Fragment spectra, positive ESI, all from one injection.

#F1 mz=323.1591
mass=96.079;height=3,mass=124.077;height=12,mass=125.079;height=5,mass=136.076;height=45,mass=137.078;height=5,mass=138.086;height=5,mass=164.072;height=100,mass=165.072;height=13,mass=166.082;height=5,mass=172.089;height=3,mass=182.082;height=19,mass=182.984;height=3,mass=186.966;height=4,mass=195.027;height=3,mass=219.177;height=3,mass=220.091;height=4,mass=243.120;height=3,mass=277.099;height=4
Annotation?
The ion is C16H23N2O5+. A better scan would help confirm this. Retention 186 s.

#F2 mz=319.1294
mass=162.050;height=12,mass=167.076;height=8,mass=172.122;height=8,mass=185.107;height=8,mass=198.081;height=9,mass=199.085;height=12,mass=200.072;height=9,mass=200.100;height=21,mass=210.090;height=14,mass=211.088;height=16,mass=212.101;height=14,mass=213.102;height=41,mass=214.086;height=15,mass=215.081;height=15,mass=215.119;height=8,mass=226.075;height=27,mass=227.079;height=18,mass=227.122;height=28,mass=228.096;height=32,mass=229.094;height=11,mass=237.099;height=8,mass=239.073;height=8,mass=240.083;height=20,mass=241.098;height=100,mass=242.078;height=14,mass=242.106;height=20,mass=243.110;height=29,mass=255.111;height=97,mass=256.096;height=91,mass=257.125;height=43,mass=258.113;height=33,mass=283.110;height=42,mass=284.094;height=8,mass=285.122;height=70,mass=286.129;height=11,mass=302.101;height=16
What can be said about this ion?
C16H19N2O5+; most likely C16H18N2O5 as [M+H]+. No structure assigned. Retention 205 s.
Assigned peaks: 185.107 C12H13N2+; 199.085 C12H11N2O+; 210.090 C14H12NO+; 211.088 C13H11N2O+; 213.102 C13H13N2O+; 214.086 C13H12NO2+; 215.081 C12H11N2O2+; 215.119 C13H15N2O+; 241.098 C14H13N2O2+ (loss of C2H6O3); 255.111 C15H15N2O2+ (loss of CH2O2 + H2O); 256.096 C15H14NO3+ (loss of CH5NO2); 258.113 C15H16NO3+ (loss of CH3NO2); 283.110 C16H15N2O3+ (loss of 2 H2O); 302.101 C16H16NO5+ (loss of NH3)

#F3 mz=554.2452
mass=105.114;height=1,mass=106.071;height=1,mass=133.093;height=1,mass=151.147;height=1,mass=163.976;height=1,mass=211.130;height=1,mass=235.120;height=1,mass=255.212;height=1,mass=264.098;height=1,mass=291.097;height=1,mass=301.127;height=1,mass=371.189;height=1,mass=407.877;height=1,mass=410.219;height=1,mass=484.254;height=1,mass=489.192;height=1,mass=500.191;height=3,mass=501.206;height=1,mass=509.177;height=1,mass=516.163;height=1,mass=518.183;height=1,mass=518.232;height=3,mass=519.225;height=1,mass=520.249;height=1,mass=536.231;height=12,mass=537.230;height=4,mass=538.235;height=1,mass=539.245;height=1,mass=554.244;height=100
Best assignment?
Ion formula probably C29H36N3O8+. A better scan would help confirm this. Retention 257 s.

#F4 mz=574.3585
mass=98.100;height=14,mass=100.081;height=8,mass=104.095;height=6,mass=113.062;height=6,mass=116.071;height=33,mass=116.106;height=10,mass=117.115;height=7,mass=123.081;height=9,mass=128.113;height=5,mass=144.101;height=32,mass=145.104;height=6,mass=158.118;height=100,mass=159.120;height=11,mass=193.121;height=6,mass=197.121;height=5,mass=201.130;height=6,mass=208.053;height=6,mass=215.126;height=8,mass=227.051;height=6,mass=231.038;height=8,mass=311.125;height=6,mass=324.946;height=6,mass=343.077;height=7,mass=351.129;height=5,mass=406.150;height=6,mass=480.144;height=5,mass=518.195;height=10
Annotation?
Small ions: 158.118 C8H16NO2+, 123.081 C8H11O+, 116.071 C5H10NO2+. Formula: undetermined. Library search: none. Retention 227 s.

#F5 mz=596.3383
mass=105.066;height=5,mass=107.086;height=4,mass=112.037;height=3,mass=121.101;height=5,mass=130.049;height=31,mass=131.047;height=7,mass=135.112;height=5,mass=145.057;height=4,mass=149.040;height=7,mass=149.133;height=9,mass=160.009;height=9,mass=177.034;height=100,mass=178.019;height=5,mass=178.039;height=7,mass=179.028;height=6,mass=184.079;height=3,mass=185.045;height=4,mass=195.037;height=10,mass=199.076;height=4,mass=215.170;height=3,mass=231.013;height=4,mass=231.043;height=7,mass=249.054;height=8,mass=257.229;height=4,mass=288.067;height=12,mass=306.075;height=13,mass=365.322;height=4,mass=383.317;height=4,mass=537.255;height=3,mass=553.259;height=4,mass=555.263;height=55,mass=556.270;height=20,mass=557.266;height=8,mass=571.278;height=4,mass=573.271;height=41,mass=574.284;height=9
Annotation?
C30H50N3O7S+; most likely C30H49N3O7S as [M+H]+. No structure assigned. A better scan would help confirm this. Retention 326 s.
Assigned peaks: 105.066 C3H9N2O2+; 121.101 C9H13+; 130.049 C5H8NO3+; 135.112 C5H15N2O2+; 149.133 C11H17+
Chance of each structure for C30H49N3O7S [M+H]+: CC(C)=CCCC(C)=CCCC(C)=CCCC(C)=CCS(=O)CC(NC(=O)CCC(N)C(=O)O)C(=O)NCC(=O)O (in silico) (0.17); something else (0.83)

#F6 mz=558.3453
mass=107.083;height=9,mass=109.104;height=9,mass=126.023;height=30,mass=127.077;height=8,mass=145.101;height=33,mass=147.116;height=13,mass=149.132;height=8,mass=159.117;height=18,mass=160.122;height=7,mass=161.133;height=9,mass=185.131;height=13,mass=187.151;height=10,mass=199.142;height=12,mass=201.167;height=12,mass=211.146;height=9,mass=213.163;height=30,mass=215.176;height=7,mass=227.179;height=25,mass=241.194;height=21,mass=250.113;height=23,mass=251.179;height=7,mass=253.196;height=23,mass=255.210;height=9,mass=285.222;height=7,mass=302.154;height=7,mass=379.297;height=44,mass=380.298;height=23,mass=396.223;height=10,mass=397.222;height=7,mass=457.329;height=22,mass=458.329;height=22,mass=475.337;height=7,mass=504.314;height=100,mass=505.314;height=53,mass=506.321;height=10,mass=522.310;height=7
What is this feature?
[M+H]+ of C29H51NO7S; a weak lead is CC(CCCC(C)C1CCC2C3C(O)CC4CC(O)CCC4(C)C3CC(O)C12C)C(=O)NCCS(=O)(=O)O or something close to it. Class: Steroids and steroid derivatives. Retention 297 s.
Assigned peaks: 126.023 C2H8NO3S+; 145.101 C11H13+; 147.116 C11H15+; 149.132 C11H17+; 159.117 C12H15+; 161.133 C12H17+; 185.131 C14H17+; 187.151 C11H23S+; 201.167 C12H25S+; 211.146 C16H19+; 213.163 C16H21+; 227.179 C17H23+; 241.194 C18H25+; 251.179 C19H23+; 253.196 C19H25+; 255.210 C19H27+; 302.154 C21H20NO+; 379.297 C27H39O+; 396.223 C21H34NO4S+; 457.329 C29H45O4+; 504.314 C29H46NO4S+ (loss of 3 H2O)
Chance of each structure for C29H51NO7S [M+H]+: CC(CCCC(C)C1CCC2C3C(O)CC4CC(O)CCC4(C)C3CC(O)C12C)C(=O)NCCS(=O)(=O)O (0.40); CC(CCCC(C)C1CCC2C3C(O)CC4CC(O)CC(O)C4(C)C3CCC12C)C(=O)NCCS(=O)(=O)O (0.06); something else (0.54)

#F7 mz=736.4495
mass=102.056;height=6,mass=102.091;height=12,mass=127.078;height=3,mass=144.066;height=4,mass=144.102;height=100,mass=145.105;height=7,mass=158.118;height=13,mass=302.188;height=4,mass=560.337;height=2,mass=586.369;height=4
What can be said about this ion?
Small ions: 158.118 C8H16NO2+, 102.056 C4H8NO2+. Ranked ion formulas (unconfirmed): C36H66NO14+ (score 0.08, explains 79%). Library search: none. Retention 228 s.

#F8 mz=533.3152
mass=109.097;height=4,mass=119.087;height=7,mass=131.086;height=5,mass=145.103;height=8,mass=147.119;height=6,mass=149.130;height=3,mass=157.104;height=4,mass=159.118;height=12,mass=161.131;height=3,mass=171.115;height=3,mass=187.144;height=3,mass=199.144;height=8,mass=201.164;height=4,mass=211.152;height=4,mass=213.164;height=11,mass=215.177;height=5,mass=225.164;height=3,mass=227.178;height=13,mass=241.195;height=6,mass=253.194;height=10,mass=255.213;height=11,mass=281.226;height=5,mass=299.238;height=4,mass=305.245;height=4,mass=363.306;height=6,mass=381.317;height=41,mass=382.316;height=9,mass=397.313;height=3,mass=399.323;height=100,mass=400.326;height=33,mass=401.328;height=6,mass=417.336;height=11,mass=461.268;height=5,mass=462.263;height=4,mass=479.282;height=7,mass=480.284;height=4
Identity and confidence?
The ion is C27H49O8S+. Some main peaks are unassigned, so the spectrum may be mixed. Retention 292 s.

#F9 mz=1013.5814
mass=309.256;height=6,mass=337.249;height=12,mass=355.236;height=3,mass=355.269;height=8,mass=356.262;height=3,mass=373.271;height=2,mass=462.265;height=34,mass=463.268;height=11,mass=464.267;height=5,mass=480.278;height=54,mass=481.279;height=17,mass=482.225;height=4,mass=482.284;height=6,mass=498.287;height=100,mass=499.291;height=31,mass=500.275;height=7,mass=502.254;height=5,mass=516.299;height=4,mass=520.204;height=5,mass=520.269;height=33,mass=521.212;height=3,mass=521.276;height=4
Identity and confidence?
Ion formula probably C52H89N2O13S2+. This ion alone may not settle the call. Retention 268 s.
Assigned peaks: 355.269 C21H39O2S+

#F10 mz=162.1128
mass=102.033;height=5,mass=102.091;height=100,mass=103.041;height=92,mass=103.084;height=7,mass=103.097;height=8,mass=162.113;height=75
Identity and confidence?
C7H16NO3+; most likely C7H16NO3 as [M]+. No structure assigned. A better scan would help confirm this. Retention 17 s.
Assigned peaks: 102.091 C5H12NO+ (loss of C2H4O2); 162.113 C7H16NO3+ (precursor)
Chance of each structure for C7H16NO3 [M]+: CC(=O)OC(O)C[N+](C)(C)C (in silico) (0.11); Carnitine, C[N+](C)(C)CC(O)CC(=O)O (0.09); (2-hydroxy-3-methoxy-3-oxopropyl)-trimethylazanium, COC(=O)C(O)C[N+](C)(C)C (0.05); something else (0.75)

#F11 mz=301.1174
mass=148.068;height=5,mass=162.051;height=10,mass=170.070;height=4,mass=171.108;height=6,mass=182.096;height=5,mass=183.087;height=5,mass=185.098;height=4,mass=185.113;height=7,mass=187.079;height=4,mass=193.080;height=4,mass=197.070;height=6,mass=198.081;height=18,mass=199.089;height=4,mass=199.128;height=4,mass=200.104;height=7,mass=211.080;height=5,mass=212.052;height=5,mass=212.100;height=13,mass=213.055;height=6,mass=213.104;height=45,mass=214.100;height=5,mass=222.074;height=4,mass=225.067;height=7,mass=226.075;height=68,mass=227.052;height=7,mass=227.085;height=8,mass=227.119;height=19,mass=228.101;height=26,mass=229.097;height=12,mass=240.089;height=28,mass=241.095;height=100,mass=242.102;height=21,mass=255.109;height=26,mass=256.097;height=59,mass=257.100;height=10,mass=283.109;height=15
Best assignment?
C16H17N2O4+; most likely C16H16N2O4 as [M+H]+. No structure assigned. Retention 199 s.
Assigned peaks: 182.096 C13H12N+; 197.070 C12H9N2O+; 213.055 C13H9O3+ (loss of C3H8N2O); 213.104 C13H13N2O+ (loss of C3H4O3); 225.067 C13H9N2O2+ (loss of C3H8O2); 227.119 C14H15N2O+ (loss of C2H2O3); 228.101 C14H14NO2+ (loss of C2H3NO2); 229.097 C13H13N2O2+ (loss of C3H4O2); 241.095 C14H13N2O2+ (loss of C2H4O2); 256.097 C15H14NO3+ (loss of CH3NO); 283.109 C16H15N2O3+ (loss of H2O)
Chance of each structure for C16H16N2O4 [M+H]+: C=CC1=C(C)C(=CC2=NC(=O)C(CCC(=O)O)=C2C)NC1=O (0.14); CCc1cc(=O)n(C)c2c1C(=O)C1=C(NC(O)C=C1C)C2=O (0.04); something else (0.82)

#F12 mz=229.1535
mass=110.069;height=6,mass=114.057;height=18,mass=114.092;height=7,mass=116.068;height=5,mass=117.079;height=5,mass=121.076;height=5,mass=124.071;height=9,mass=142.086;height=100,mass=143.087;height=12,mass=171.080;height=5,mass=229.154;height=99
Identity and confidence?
Tentatively Tmap, CC(C(=O)N1CCCC1C(=O)[O-])[N+](C)(C)C (C11H21N2O3, [M]+). Retention 24 s.
Assigned peaks: 114.092 C6H12NO+; 121.076 C7H9N2+; 142.086 C7H12NO2+ (loss of C4H9NO); 229.154 C11H21N2O3+ (precursor)
Chance of each structure: Tmap, CC(C(=O)N1CCCC1C(=O)[O-])[N+](C)(C)C as [M]+ (0.67); C[N+](C)(C)CCC(=O)N1CCCC1C(=O)O as [M]+ (in silico) (0.03); something else (0.30)

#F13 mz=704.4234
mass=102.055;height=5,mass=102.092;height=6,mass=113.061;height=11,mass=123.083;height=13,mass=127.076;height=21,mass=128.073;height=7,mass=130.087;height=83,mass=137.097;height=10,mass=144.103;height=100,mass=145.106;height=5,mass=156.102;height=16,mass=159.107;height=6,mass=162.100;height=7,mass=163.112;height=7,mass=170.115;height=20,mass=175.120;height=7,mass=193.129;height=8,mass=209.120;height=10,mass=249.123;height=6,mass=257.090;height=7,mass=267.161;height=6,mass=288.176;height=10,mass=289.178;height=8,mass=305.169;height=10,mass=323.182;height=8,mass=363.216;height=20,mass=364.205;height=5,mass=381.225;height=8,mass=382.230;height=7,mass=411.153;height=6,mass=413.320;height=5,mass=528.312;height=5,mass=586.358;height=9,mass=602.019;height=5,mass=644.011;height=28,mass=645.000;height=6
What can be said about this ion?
Small ions: 163.112 C11H15O+, 137.097 C9H13O+, 130.087 C6H12NO2+, 127.076 C7H11O2+, 113.061 C6H9O2+, 102.092 C5H12NO+, 102.055 C4H8NO2+. Formula: undetermined. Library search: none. Retention 223 s.

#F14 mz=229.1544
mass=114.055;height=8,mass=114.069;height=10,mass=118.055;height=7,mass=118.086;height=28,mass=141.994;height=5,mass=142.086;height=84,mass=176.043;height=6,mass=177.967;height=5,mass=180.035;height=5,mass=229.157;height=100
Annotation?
Small ions: 118.086 C5H12NO2+, 114.055 C5H8NO2+. Ranked ion formulas (unconfirmed): C11H21N2O3+ (score 0.41, explains 53%). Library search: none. Retention 19 s.

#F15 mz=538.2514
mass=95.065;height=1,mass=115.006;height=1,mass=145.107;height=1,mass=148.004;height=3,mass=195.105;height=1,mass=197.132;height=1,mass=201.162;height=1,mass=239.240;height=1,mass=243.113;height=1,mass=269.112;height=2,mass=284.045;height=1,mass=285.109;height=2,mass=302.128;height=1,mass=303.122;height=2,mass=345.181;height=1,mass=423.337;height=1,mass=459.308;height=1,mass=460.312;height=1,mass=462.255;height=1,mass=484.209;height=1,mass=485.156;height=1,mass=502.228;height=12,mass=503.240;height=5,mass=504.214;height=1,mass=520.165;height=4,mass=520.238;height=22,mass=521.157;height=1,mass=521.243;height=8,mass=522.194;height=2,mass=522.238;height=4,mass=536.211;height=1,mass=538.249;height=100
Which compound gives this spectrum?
Mass differences fit 2 H2O to 502.228. Ranked ion formulas (unconfirmed): C30H34F2N3O4+ (score 0.17, explains 69%). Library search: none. Retention 286 s.

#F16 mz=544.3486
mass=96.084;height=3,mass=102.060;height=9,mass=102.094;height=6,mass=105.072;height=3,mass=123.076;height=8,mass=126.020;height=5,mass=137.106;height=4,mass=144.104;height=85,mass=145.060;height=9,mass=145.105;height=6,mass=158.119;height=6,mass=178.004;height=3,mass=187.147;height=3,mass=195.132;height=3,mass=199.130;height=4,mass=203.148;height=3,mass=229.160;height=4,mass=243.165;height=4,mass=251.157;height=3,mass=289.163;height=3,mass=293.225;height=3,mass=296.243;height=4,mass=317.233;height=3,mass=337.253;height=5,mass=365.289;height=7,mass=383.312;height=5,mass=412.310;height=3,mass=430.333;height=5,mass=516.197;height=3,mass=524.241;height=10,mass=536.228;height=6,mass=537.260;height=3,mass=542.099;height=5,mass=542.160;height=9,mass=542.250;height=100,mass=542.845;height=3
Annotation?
The ion is C28H50NO9+. A better scan would help confirm this. Some main peaks are unassigned, so the spectrum may be mixed. Retention 268 s.

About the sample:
Source given for the study: animalia
Mass spectrometer: maXis
Preparation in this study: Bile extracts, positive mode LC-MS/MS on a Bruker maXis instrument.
Method: positive mode LC-MS/MS, maXis
Material: bile
Data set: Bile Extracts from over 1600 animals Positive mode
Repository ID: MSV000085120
